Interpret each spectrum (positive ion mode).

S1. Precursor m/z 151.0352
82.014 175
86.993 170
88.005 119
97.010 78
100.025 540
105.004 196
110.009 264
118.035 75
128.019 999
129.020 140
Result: Reads as magnesium adduct ion (MgC5H7N2O2+). Retention 5.2 min.

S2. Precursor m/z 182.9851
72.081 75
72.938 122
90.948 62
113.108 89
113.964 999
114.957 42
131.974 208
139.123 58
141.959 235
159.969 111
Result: Reads as inorganic or metal-containing ion. Retention 5.2 min.

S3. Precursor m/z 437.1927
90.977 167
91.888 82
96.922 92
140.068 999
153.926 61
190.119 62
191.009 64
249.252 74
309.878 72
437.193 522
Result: Tentative composition C24H30NaO6+. This ion alone may not settle the call. Much of the strong signal is not assigned to this ion. Retention 5.2 min.

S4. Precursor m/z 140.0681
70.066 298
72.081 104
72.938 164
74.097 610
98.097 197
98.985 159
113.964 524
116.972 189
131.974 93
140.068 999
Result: Tentative composition C5H11NNaO2+. May be an in-source fragment. Retention 5.3 min.

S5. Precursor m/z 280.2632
67.055 510 C5H7+
69.071 622 C5H9+
81.070 987 C6H9+
83.086 707 C6H11+
95.086 999 C7H11+
97.102 422 C7H13+
109.101 648 C8H13+
133.101 412 C10H13+
245.226 546 C18H29+ loss of H2O + NH3
263.236 551 C18H31O+ loss of NH3
Result: Tentatively the lipid FA 18:2 amide (C18H33NO, [M+H]+). Retention 5.3 min.

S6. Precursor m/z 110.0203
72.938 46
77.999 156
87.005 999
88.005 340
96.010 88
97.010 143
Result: Reads as magnesium adduct ion (MgC2H4N3O+). Retention 5.3 min.

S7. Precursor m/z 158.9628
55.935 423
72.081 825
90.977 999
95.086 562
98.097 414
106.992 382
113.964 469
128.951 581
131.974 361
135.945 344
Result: No confident match or formula. Retention 5.4 min.

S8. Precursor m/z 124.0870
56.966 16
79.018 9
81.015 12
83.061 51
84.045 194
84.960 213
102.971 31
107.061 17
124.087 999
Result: Tentative composition C6H10N3+. This scan alone may not settle the call. Retention 5.4 min.

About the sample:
Source: Homo sapiens
MS platform: Q Exactive
Study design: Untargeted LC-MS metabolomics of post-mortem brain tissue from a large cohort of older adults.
Material: brain tissue
Title: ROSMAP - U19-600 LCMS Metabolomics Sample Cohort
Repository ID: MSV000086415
